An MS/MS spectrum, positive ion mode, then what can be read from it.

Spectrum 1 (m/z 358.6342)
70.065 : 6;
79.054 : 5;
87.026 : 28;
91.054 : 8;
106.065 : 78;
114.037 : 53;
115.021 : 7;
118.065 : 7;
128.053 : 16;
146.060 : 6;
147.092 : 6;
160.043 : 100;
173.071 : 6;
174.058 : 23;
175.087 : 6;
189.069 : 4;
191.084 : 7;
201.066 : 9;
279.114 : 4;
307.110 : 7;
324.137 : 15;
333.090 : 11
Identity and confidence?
By mass alone: 147.092 C9H11N2+, 118.065 C8H8N+, 106.065 C7H8N+, 91.054 C7H7+, 70.065 C4H8N+. RT = 9.6 min

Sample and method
Organism or sample type: Penicillium
Instrument: Q Exactive
Method: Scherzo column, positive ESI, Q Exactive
Extract: methanol-water (1:1)
Material: fungal Filtrate
Data set: Tomato Endophyte Positive Mode
Keywords: Tomato, Endophyte
